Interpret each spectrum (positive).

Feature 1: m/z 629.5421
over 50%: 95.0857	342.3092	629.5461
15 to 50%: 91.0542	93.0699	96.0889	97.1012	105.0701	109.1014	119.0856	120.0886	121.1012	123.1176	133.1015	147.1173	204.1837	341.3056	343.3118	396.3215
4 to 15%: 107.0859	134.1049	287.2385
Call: Small ions: 147.1173 C11H15+, 133.1015 C10H13+, 123.1176 C9H15+, 121.1012 C9H13+, 119.0856 C9H11+, 109.1014 C8H13+, 107.0859 C8H11+, 105.0701 C8H9+, 97.1012 C7H13+, 95.0857 C7H11+, 93.0699 C7H9+, 91.0542 C7H7+. Commonly read as 91.0542 (benzyl or tropylium), though other structures fit. RT 1040 s.

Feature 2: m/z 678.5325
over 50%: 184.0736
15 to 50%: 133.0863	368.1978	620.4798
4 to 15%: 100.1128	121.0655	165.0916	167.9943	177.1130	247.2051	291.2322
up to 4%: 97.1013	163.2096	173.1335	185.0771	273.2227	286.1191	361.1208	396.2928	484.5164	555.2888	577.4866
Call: Small ions: 133.0863 C6H13O3+, 121.0655 C8H9O+, 100.1128 C6H14N+. Commonly read as 133.0863 (polyethylene glycol unit), though other structures fit. RT 1041 s.

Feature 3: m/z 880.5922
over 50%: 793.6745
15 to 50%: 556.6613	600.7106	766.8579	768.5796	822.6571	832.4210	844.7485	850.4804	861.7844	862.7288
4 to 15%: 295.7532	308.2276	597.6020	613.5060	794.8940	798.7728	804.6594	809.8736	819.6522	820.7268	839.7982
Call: Ion formula probably C45H87NO13P+. Some main peaks are unassigned, so the spectrum may be mixed. RT 1043 s.

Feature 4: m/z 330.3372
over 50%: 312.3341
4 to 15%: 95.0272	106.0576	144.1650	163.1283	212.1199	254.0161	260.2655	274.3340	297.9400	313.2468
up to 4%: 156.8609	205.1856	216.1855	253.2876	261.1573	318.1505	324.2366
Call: Ion formula probably C20H44NO2+. Some main peaks are unassigned, so the spectrum may be mixed. RT 1045 s.

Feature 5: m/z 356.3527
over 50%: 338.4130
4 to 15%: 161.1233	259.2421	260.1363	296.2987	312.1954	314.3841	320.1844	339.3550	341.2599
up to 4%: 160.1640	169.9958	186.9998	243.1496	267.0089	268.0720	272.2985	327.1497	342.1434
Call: The ion is C22H46NO2+. Some main peaks are unassigned, so the spectrum may be mixed. RT 1046 s.

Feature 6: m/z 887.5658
over 50%: 627.5569 [C38H75O6+]
15 to 50%: 283.0388
4 to 15%: 269.2367	284.0208	341.4086	604.6881	605.6695	802.6878	869.0438	869.7186
up to 4%: 285.0912	343.3069	603.4861
Call: Likely the lipid PI 38:4 (C47H83O13P, [M+H]+). A better scan would help confirm this. Estimated probability 0.72. RT 1048 s.

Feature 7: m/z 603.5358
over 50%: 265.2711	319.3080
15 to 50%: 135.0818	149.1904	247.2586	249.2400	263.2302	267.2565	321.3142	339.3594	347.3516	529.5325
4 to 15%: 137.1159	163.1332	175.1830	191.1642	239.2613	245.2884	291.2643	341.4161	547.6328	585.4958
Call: Ion formula probably C39H71O4+. Some main peaks are unassigned, so the spectrum may be mixed. RT 1054 s.

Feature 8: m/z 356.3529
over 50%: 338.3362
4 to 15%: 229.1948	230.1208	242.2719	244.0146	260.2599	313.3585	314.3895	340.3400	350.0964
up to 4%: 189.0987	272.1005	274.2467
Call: Ion formula probably C22H46NO2+. Some main peaks are unassigned, so the spectrum may be mixed. RT 1054 s.

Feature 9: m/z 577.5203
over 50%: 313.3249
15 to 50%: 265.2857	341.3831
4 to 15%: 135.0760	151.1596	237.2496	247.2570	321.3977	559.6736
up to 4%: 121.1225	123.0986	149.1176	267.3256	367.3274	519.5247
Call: Ion formula probably C37H69O4+. A better scan would help confirm this. Some main peaks are unassigned, so the spectrum may be mixed. RT 1057 s.

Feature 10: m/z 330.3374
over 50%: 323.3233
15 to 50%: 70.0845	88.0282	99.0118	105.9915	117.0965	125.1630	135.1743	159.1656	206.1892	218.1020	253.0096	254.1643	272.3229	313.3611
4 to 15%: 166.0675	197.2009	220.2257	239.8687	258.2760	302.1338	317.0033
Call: Ion formula probably C20H44NO2+. Some main peaks are unassigned, so the spectrum may be mixed. RT 1058 s.

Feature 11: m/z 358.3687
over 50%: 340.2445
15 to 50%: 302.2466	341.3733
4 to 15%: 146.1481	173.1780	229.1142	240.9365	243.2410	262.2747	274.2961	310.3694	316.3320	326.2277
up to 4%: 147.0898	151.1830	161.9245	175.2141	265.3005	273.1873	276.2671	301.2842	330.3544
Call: Ion formula probably C22H48NO2+. Some main peaks are unassigned, so the spectrum may be mixed. RT 1059 s.

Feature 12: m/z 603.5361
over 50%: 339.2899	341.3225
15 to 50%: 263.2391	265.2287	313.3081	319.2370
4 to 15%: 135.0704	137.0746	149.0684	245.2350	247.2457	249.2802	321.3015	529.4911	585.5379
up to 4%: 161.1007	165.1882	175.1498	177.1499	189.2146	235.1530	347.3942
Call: Ion formula probably C39H71O4+. RT 1062 s.

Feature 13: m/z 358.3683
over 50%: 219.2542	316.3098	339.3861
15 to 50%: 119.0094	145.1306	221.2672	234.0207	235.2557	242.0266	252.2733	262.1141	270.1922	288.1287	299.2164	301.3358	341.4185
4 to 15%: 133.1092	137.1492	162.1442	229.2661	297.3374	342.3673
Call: Ion formula probably C22H48NO2+. RT 1067 s.

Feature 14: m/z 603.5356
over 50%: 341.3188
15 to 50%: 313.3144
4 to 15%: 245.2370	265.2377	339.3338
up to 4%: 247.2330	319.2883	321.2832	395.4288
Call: Ion formula probably C39H71O4+. A better scan would help confirm this. RT 1071 s.

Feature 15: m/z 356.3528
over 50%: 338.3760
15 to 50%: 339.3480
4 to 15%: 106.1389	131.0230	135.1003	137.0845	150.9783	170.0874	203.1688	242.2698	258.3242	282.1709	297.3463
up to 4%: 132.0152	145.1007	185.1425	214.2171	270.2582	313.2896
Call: Ion formula probably C22H46NO2+. Some main peaks are unassigned, so the spectrum may be mixed. RT 1071 s.

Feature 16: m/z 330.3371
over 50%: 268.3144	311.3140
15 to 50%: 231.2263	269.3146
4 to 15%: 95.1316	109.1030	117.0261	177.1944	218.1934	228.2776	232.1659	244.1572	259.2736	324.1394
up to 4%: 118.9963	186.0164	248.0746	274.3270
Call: The ion is C20H44NO2+. Some main peaks are unassigned, so the spectrum may be mixed. RT 1075 s.

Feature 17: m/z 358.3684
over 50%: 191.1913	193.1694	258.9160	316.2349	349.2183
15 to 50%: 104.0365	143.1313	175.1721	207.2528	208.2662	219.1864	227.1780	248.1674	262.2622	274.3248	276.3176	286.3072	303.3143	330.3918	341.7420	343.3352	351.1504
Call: Ion formula probably C22H48NO2+. Some main peaks are unassigned, so the spectrum may be mixed. RT 1076 s.

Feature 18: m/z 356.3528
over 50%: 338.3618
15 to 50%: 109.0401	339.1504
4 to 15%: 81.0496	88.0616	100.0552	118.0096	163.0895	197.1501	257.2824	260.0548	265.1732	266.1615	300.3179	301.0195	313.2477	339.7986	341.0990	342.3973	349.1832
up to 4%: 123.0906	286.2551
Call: Ion formula probably C22H46NO2+. Some main peaks are unassigned, so the spectrum may be mixed. RT 1080 s.

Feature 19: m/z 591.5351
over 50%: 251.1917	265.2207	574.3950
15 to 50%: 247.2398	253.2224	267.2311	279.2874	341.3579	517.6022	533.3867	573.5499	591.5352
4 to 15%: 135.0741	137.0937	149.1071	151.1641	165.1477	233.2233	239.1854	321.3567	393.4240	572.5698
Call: Ion formula probably C38H71O4+. A better scan would help confirm this. Some main peaks are unassigned, so the spectrum may be mixed. RT 1085 s.

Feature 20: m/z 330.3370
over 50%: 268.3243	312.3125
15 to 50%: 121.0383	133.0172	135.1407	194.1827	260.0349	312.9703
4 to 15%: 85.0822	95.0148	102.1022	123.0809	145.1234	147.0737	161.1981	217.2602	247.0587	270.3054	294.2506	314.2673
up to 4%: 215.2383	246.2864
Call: Ion formula probably C20H44NO2+. Some main peaks are unassigned, so the spectrum may be mixed. RT 1085 s.

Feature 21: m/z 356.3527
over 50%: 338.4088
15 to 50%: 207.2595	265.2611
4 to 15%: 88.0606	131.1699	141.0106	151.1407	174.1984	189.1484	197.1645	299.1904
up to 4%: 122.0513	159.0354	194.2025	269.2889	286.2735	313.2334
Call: The ion is C22H46NO2+. Some main peaks are unassigned, so the spectrum may be mixed. RT 1089 s.

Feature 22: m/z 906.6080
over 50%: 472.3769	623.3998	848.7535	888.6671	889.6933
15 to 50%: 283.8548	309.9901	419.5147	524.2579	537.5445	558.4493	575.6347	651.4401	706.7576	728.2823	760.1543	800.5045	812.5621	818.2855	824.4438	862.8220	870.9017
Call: Ion formula probably C47H89NO13P+. A better scan would help confirm this. RT 1091 s.

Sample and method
Source: Homo sapiens
Mass spectrometer: LTQ Orbitrap Velos
Study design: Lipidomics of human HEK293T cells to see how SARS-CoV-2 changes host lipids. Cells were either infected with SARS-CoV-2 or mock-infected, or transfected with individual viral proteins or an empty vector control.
Material: cells
Treatment: viral protein NSP5 C145A mutant plasmid
Strain: HEK293T
Time: 48 h
Title: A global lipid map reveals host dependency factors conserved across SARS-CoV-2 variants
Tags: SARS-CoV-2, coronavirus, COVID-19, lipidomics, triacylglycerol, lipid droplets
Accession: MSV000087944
